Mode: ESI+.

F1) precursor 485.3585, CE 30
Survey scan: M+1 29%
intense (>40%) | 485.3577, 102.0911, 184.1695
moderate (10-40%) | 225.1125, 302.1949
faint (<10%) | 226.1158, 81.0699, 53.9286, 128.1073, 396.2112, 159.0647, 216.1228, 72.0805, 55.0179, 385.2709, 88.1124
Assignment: C26H49N2O6+; most likely C26H48N2O6 as [M+H]+. No structure assigned. Retention 0.9 min.
Peak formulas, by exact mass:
  m/z 55.0179 C3H3O+
  m/z 72.0805 C4H10N+
  m/z 81.0699 C6H9+
  m/z 88.1124 C5H14N+
  m/z 102.0911 C5H12NO+
  m/z 128.1073 C7H14NO+
  m/z 159.0647 C7H11O4+
  m/z 184.1695 C11H22NO+
  m/z 216.1228 C10H18NO4+
  m/z 225.1125 C12H17O4+
  m/z 302.1949 C15H28NO5+
  m/z 485.3577 precursor
Possible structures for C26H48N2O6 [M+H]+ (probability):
  CC1(C)CC(OC(=O)CCC(=O)OC2CC(C)(C)N(CCO)C(C)(C)C2)CC(C)(C)N1CCO 0.18
  CCON1C(C)(C)CC(OC(=O)CCC(=O)OC2CC(C)(C)N(OCC)C(C)(C)C2)CC1(C)C 0.08
  none of these 0.74

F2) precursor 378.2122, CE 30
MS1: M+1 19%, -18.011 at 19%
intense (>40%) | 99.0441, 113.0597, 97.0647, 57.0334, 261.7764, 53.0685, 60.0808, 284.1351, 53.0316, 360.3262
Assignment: Ion formula probably C17H32NO8+. Retention 0.9 min.
Peak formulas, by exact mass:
  m/z 57.0334 C3H5O+
  m/z 60.0808 C3H10N+
  m/z 97.0647 C6H9O+
  m/z 99.0441 C5H7O2+
  m/z 113.0597 C6H9O2+

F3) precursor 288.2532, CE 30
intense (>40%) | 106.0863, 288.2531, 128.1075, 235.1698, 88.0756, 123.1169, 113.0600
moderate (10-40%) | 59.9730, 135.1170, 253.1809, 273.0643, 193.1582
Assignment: Tentatively Lauryl diethanolamide, CCCCCCCCCCCC(=O)N(CCO)CCO or a related isomer (C16H33NO3, [M+H]+). The spectrum may be mixed. Retention 0.9 min.
Peak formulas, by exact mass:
  m/z 88.0756 C4H10NO+
  m/z 106.0863 C4H12NO2+
  m/z 113.0600 C6H9O2+
  m/z 123.1169 C9H15+
  m/z 128.1075 C7H14NO+
  m/z 135.1170 C10H15+
  m/z 193.1582 C13H21O+ (C3H13NO2 lost)
  m/z 288.2531 precursor
Possible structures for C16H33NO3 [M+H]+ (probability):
  Lauryl diethanolamide, CCCCCCCCCCCC(=O)N(CCO)CCO 0.47
  none of these 0.53

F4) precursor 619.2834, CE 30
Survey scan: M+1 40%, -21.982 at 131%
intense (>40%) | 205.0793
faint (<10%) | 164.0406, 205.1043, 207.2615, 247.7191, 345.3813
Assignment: Unknown. Retention 0.9 min.

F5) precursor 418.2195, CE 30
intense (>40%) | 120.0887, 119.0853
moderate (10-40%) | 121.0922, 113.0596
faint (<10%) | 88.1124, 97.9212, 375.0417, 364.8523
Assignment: Small ions: 119.0853 C9H11+, 113.0596 C6H9O2+. The spectrum may be mixed. Retention 0.9 min.

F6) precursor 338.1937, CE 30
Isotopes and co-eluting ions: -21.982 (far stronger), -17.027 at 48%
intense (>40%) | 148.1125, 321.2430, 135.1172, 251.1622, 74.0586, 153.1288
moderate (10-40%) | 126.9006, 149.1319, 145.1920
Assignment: [M+Na]+ of C16H29NO5; best candidate, uncertain: COC(=O)CCC(=O)OCCN1C(C)(C)CC(O)CC1(C)C. This ion alone may not settle the call. Retention 0.9 min.
Peak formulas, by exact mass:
  m/z 135.1172 C10H15+
  m/z 148.1125 C10H14N+
  m/z 149.1319 C11H17+
  m/z 251.1622 C13H24NaO3+ (C3H5NO2 lost)

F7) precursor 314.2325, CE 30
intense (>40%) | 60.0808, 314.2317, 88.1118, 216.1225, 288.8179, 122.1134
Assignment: Ion formula probably C17H32NO4+. The spectrum may be mixed. Retention 0.9 min.
Peak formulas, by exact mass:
  m/z 60.0808 C3H10N+
  m/z 88.1118 C5H14N+
  m/z 216.1225 C10H18NO4+ (C7H14 lost)
  m/z 314.2317 precursor

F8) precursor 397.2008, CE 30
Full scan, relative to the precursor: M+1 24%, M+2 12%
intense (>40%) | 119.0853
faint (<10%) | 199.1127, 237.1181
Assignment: The ion is C24H29O5+. This scan alone may not settle the call. Retention 0.9 min.
Peak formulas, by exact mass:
  m/z 119.0853 C9H11+
Possible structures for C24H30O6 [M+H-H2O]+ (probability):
  Dimethyldibenzylidene sorbitol, Cc1ccc(C2OC3COC(c4ccc(C)c(C)c4)OC3C(C(O)CO)O2)cc1C 0.17
  Cc1ccc(C)c(C2OC3COC(c4cc(C)ccc4C)OC3C(C(O)CO)O2)c1 0.06
  none of these 0.77

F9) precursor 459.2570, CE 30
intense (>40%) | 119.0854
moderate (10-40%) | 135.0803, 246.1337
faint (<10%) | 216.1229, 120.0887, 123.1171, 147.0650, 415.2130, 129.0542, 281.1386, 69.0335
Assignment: Small ions: 135.0803 C9H11O+, 119.0854 C9H11+. Retention 0.9 min.

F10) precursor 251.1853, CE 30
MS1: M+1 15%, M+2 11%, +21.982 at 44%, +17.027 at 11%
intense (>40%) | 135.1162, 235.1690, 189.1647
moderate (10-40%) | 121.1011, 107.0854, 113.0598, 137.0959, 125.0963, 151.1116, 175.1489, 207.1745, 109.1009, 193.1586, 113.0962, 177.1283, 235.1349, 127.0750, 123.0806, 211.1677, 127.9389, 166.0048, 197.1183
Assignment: Ion formula probably C12H27O5+. Retention 0.9 min.
Peak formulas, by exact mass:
  m/z 107.0854 C8H11+
  m/z 109.1009 C8H13+
  m/z 113.0598 C6H9O2+
  m/z 113.0962 C7H13O+
  m/z 121.1011 C9H13+
  m/z 123.0806 C8H11O+
  m/z 125.0963 C8H13O+
  m/z 127.0750 C7H11O2+
  m/z 135.1162 C10H15+
  m/z 137.0959 C9H13O+
  m/z 151.1116 C10H15O+

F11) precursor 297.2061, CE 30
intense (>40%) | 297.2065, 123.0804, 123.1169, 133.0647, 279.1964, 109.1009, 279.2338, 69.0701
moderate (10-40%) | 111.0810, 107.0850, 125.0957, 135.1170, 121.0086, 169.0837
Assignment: Ion formula probably C17H29O4+. The spectrum may be mixed. Retention 0.9 min.
Peak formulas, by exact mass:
  m/z 69.0701 C5H9+
  m/z 107.0850 C8H11+
  m/z 109.1009 C8H13+
  m/z 111.0810 C7H11O+
  m/z 123.0804 C8H11O+
  m/z 123.1169 C9H15+
  m/z 125.0957 C8H13O+
  m/z 133.0647 C9H9O+
  m/z 135.1170 C10H15+
  m/z 297.2065 precursor
Possible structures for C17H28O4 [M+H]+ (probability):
  10-Deoxymethynolide, CCC1OC(=O)C(C)C(O)C(C)CC(C)C(=O)C=CC1C 0.12
  Scopranone C, CC=C(CC)C1=C(CC(CC)CC)C(=O)C(O)(C(C)O)O1 0.04
  none of these 0.84

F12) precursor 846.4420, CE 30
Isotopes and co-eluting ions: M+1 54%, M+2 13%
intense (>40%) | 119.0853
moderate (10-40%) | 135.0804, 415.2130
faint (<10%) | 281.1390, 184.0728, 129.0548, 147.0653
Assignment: Ion formula probably C48H64NO12+. This ion alone may not settle the call. Retention 0.9 min.
Peak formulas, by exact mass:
  m/z 119.0853 C9H11+
  m/z 129.0548 C6H9O3+
  m/z 135.0804 C9H11O+
  m/z 415.2130 C27H29NO3+•

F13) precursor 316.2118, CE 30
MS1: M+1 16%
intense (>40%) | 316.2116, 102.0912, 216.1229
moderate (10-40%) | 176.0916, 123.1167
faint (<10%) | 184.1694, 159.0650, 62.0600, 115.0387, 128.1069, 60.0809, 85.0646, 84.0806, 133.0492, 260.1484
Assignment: Tentatively COC(=O)CCC(=O)OCCN1C(C)(C)CC(O)CC1(C)C or a related isomer (C16H29NO5, [M+H]+). Retention 0.9 min.
Peak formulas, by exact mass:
  m/z 62.0600 C2H8NO+
  m/z 102.0912 C5H12NO+
  m/z 123.1167 C9H15+
  m/z 159.0650 C7H11O4+
  m/z 176.0916 C7H14NO4+
  m/z 184.1694 C11H22NO+
  m/z 216.1229 C10H18NO4+
  m/z 316.2116 precursor
Possible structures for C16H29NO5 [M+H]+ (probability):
  COC(=O)CCC(=O)OCCN1C(C)(C)CC(O)CC1(C)C 0.33
  C=C(CC(=O)OC)OOCCN1C(C)(C)CC(O)CC1(C)C 0.13
  CC1(C)CC(O)CC(C)(C)N1CCOC(=O)CCCC(=O)O (in silico) 0.04
  none of these 0.50

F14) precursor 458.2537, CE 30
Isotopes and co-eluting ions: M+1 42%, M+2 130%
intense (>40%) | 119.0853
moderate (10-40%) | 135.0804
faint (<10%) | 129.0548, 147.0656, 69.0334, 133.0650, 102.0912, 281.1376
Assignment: Formula candidates: C26H36NO6+, score 0.88. If C26H36NO6+: fragment formulas: 147.0656 C6H11O4+, 135.0804 C9H11O+, 129.0548 C6H9O3+, 119.0853 C9H11+. Retention 0.9 min.

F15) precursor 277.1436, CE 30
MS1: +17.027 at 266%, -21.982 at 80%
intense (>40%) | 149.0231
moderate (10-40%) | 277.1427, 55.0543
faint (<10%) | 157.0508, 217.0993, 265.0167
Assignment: Ion formula probably C16H21O4+. Retention 0.9 min.
Peak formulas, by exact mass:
  m/z 55.0543 C4H7+
  m/z 149.0231 C8H5O3+
  m/z 277.1427 precursor
Possible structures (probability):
  1-O-butyl 2-O-cyclobutyl benzene-1,2-dicarboxylate, CCCCOC(=O)c1ccccc1C(=O)OC1CCC1 as [M+H]+ 0.05
  Mono(2-ethyl-5-hydroxyhexyl)phthalate, CCC(CCC(C)O)COC(=O)c1ccccc1C(=O)O as [M+H-H2O]+ 0.05
  2-O-but-2-enyl 1-O-butyl benzene-1,2-dicarboxylate, CC=CCOC(=O)c1ccccc1C(=O)OCCCC as [M+H]+ 0.04
  none of these 0.86

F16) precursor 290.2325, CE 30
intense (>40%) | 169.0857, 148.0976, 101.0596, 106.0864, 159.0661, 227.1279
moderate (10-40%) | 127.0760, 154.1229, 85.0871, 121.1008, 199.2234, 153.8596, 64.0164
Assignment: The ion is C15H32NO4+. This ion alone may not settle the call. The spectrum may be mixed. Retention 0.9 min.

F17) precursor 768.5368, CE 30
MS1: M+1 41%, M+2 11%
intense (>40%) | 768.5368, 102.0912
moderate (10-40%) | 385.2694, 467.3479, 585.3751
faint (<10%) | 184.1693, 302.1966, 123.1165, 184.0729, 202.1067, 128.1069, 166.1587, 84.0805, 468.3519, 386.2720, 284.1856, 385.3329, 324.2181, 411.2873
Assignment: Small ions: 166.1587 C11H20N+, 128.1069 C7H14NO+, 123.1165 C9H15+, 102.0912 C5H12NO+, 84.0805 C5H10N+. Retention 0.9 min.

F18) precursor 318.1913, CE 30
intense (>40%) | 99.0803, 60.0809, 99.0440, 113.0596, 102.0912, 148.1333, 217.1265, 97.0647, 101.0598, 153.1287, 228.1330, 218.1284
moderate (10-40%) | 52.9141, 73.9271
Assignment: The ion is C15H28NO6+. This scan alone may not settle the call. The spectrum may be mixed. Retention 0.9 min.
Peak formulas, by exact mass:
  m/z 97.0647 C6H9O+
  m/z 99.0440 C5H7O2+
  m/z 99.0803 C6H11O+
  m/z 101.0598 C5H9O2+
  m/z 113.0596 C6H9O2+

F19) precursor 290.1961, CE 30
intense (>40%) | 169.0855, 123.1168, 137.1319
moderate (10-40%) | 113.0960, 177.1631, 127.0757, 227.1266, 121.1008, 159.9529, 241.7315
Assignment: C14H28NO5+; most likely C14H24O5 as [M+NH4]+. No structure assigned. This scan alone may not settle the call. The spectrum may be mixed. Retention 0.9 min.
Peak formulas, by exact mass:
  m/z 113.0960 C7H13O+
  m/z 121.1008 C9H13+
  m/z 123.1168 C9H15+
  m/z 127.0757 C7H11O2+
  m/z 137.1319 C10H17+
  m/z 177.1631 C13H21+
  m/z 227.1266 C12H19O4+ (C2H9NO lost)

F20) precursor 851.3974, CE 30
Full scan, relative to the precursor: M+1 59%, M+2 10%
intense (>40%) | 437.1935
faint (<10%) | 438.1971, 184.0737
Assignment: Ion formula probably C48H60NaO12+. Retention 0.9 min.
Peak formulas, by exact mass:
  m/z 437.1935 C24H30NaO6+

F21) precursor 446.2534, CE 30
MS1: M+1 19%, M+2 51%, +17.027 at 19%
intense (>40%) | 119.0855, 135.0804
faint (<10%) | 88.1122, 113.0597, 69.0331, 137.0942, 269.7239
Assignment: Ion formula probably C25H36NO6+. Retention 0.9 min.
Peak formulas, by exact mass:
  m/z 69.0331 C4H5O+
  m/z 113.0597 C6H9O2+
  m/z 119.0855 C9H11+
  m/z 135.0804 C9H11O+
Possible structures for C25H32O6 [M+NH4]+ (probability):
  Cc1ccc(C2OC3COC(c4ccc(C(C)C)cc4)OC3C(C(O)CO)O2)cc1C 0.06
  Cc1ccc(C2OCC3OC(c4ccc(C(C)C)cc4)OC(C(O)CO)C3O2)cc1C 0.05
  none of these 0.89

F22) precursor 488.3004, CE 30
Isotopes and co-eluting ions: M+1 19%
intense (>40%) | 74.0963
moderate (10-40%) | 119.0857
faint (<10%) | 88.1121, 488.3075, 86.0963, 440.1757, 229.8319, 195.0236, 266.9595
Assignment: Ion formula probably C28H42NO6+. This scan alone may not settle the call. Retention 0.9 min.
Peak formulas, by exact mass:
  m/z 74.0963 C4H12N+
  m/z 119.0857 C9H11+

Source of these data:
Organism or sample type: Caenorhabditis elegans
MS platform: Thermo Orbitrap ID-X Tribrid
Study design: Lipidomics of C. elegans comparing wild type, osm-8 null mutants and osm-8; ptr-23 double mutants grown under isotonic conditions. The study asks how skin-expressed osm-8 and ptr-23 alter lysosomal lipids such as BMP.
Sample metadata: material: whole worms (day 1 adults); method: positive mode lipidomics, C18; genotype: osm-8(dr170) mutant; time: day 1 adult; medium: NGM plates with OP50, 51 mM NaCl
Project: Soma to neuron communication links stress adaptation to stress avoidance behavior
